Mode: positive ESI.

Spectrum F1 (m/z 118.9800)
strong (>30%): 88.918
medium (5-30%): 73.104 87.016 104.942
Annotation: Likely inorganic or metal-containing ion. (p = 0.80). Retention time: 9.8 min.

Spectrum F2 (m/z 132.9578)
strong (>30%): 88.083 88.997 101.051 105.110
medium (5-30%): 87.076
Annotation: Likely inorganic or metal-containing ion. This scan alone may not settle the call. (p = 0.59). Retention time: 9.8 min.

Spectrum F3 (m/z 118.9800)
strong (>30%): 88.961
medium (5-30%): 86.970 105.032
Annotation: Likely inorganic or metal-containing ion. This scan alone may not settle the call. (p = 0.78). Retention time: 9.8 min.

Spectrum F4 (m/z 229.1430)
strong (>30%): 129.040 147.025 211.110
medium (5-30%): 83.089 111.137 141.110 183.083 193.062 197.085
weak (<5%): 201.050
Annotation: Tentative composition C12H21O4+. This scan alone may not settle the call. Some main peaks are unassigned, so the spectrum may be mixed. Retention time: 9.8 min.

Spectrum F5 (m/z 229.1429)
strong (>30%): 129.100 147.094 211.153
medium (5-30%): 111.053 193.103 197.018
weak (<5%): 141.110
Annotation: Tentative composition C12H21O4+. This scan alone may not settle the call. Some main peaks are unassigned, so the spectrum may be mixed. Retention time: 9.7 min.

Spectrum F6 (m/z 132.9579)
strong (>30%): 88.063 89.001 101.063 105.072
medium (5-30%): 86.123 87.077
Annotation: Likely inorganic or metal-containing ion. This scan alone may not settle the call. (p = 0.72). Retention time: 9.8 min.

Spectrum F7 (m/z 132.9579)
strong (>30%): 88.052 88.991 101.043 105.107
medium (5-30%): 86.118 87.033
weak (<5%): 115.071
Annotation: Likely inorganic or metal-containing ion. This scan alone may not settle the call. (p = 0.69). Retention time: 9.8 min.

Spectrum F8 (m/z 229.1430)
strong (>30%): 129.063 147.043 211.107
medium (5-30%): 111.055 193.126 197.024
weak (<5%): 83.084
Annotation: Tentative composition C12H21O4+. This scan alone may not settle the call. Some main peaks are unassigned, so the spectrum may be mixed. Retention time: 9.8 min.

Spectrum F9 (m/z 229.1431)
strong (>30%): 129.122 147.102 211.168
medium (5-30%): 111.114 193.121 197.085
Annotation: Tentative composition C12H21O4+. This scan alone may not settle the call. Some main peaks are unassigned, so the spectrum may be mixed. Retention time: 9.8 min.

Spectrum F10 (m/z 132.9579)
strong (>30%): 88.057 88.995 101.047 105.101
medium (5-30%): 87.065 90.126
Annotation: Likely inorganic or metal-containing ion. This scan alone may not settle the call. (p = 0.72). Retention time: 9.7 min.

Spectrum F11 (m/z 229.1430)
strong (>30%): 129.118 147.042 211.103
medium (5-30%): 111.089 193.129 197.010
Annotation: Tentative composition C12H21O4+. This scan alone may not settle the call. Some main peaks are unassigned, so the spectrum may be mixed. Retention time: 9.8 min.

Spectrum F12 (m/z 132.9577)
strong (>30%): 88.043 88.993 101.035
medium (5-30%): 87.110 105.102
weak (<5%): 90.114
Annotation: Likely inorganic or metal-containing ion. This scan alone may not settle the call. (p = 0.67). Retention time: 9.7 min.

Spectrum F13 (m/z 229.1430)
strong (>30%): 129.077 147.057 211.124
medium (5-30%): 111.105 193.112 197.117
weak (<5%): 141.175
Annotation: Tentative composition C12H21O4+. This scan alone may not settle the call. Some main peaks are unassigned, so the spectrum may be mixed. Retention time: 9.7 min.

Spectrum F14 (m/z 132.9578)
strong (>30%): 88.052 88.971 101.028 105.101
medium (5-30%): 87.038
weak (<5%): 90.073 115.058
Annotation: Likely inorganic or metal-containing ion. This scan alone may not settle the call. (p = 0.72). Retention time: 9.8 min.

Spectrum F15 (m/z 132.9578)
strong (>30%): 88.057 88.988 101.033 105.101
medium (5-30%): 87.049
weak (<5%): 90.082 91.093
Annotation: Likely inorganic or metal-containing ion. This scan alone may not settle the call. (p = 0.69). Retention time: 9.8 min.

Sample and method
Acquired on: LTQ Orbitrap Velos (Thermo Scientific)
Study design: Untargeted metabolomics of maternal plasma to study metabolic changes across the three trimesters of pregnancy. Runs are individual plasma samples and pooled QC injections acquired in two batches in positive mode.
Run details: run type: pooled QC
Dataset: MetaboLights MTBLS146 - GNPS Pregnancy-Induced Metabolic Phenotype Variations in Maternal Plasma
